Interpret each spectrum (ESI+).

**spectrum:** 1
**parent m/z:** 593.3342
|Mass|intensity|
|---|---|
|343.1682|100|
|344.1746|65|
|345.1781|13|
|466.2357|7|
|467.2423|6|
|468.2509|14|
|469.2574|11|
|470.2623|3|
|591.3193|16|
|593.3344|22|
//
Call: Ion C33H45N4O6+, likely [M+H]+ of C33H44N4O6; structure open. Observed at 4.4 min.
Candidates for C33H44N4O6 [M+H]+, with the chance of each: CCC1=C(C)C(=O)NC1CC1=NC(=Cc2[nH]c(CC3NC(=O)C(CC)C3C)c(C)c2CCC(=O)O)C(CCC(=O)O)=C1C (in silico) (12%); CCC=C(C)C(Cc1[nH]c(C=C2N=C(CC3NC(=O)C(C)=C3CC)C(C)=C2CCC(=O)O)c(CCC(=O)O)c1C)NC=O (4%); other (84%)

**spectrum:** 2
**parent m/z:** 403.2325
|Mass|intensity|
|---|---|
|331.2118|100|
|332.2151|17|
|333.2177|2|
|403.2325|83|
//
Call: Ion C18H36NaO8+, likely [M+Na]+ of C18H36O8; structure open. Observed at 4.4 min.
Candidates for C18H36O8 [M+Na]+, with the chance of each: CC(O)COC(C)COC(C)COC(C)COC(C)COCCC(=O)O (30%); CCC(C)COCCOCCOCCOCCOCCOCCC(=O)O (12%); CC(O)COC(C)COC(C)COC(C)COC(C)COC(C)C(=O)O (in silico) (3%); other (55%)

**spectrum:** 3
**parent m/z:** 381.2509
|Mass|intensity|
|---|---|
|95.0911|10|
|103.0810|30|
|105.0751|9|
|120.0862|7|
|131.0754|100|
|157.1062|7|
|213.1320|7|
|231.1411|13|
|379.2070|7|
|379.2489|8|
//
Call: Tentative composition C18H37O8+. Another ion of the same compound would help confirm this. Much of the strong signal is not assigned to this ion. Observed at 4.5 min.

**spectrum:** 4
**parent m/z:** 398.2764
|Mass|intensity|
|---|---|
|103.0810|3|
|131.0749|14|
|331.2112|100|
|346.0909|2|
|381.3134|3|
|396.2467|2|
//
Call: Tentative composition C18H40NO8+. Another ion of the same compound would help confirm this. Observed at 4.5 min.

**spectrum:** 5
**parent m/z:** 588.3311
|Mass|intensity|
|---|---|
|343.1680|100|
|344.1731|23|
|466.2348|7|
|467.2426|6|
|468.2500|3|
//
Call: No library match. Candidate ion formulas, none certain: C29H51NO9P+ (score 0.11, explains 90%). Observed at 4.5 min.

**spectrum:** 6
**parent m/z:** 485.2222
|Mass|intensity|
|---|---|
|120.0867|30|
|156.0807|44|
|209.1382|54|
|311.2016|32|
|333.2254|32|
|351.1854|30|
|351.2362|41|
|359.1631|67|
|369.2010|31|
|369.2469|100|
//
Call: The ion is C24H37O8S+. A better scan would help confirm this. Observed at 4.5 min.

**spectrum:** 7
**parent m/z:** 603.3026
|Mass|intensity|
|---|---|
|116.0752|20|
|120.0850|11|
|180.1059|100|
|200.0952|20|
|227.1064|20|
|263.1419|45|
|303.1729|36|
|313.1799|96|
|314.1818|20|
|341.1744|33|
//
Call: Assigned ions: 341.1744 C16H25N2O6+, 303.1729 C17H23N2O3+, 263.1419 C14H19N2O3+. Tentative composition C30H43N4O9+. Observed at 4.6 min.

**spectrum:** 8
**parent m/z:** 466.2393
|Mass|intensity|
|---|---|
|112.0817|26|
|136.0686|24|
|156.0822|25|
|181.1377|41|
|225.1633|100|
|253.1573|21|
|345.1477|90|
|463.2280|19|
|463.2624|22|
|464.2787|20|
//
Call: Tentative composition C23H36N3O5S+. A better scan would help confirm this. Observed at 4.6 min.

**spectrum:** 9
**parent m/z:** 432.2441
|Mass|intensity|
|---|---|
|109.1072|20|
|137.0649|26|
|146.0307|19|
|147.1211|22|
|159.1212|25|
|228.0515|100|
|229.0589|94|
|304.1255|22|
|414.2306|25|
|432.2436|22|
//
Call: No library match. No formula scored well. Observed at 4.6 min.

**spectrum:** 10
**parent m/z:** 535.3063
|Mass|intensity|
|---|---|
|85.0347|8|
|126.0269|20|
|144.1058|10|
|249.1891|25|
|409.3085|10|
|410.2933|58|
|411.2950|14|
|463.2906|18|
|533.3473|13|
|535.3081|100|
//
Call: Fragment formulas: 409.3085 C23H41N2O4+, 249.1891 C13H29O2S+. Tentative composition C25H47N2O8S+. Observed at 4.6 min.
Candidates for C25H46N2O8S [M+H]+, with the chance of each: C[N+](C)(C)CC(CC(=O)[O-])OC(=O)CCCCCCCC=CCCCCCC(=O)NCCS(=O)(=O)O (in silico) (22%); other (78%)

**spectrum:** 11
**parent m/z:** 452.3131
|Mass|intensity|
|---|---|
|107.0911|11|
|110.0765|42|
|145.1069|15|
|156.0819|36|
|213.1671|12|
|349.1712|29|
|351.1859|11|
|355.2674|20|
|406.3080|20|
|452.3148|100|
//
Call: Tentative composition C24H42N3O5+. A better scan would help confirm this. Observed at 4.7 min.

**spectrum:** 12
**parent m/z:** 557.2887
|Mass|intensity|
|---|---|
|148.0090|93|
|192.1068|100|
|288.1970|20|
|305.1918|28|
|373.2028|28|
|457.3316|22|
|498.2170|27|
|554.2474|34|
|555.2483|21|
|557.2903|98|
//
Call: Tentative composition C25H46N2NaO8S+. Another ion of the same compound would help confirm this. Observed at 4.7 min.

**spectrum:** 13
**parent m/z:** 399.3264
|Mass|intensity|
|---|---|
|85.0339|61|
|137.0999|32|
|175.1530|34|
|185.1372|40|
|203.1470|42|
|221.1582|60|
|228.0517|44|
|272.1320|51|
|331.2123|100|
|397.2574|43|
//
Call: Tentative composition C27H43O2+. A better scan would help confirm this. Much of the strong signal is not assigned to this ion. Observed at 4.7 min.

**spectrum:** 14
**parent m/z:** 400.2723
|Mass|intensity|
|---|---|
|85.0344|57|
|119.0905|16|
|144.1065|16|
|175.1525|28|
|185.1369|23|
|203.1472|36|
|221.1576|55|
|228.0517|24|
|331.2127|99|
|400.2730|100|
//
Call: The ion is C21H38NO6+. Much of the strong signal is not assigned to this ion. Observed at 4.7 min.

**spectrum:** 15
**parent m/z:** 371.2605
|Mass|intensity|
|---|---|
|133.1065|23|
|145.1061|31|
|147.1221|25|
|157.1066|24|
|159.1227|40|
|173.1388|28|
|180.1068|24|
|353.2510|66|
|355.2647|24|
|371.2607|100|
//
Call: The ion is C24H35O3+. Much of the strong signal is not assigned to this ion. Observed at 4.7 min.

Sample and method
Source: Mus musculus
Mass spectrometer: impact
Sample: health: Chagas disease (infected); infection phase: post; extract: 50% methanol; material: feces; treatment: Trypanosoma cruzi infection (CL+Luc); time: day 90 post-infection; latitude and longitude as deposited: 32.84 N, 117.26 W; method: LC-MS C18 positive ESI, maXis Impact
Repository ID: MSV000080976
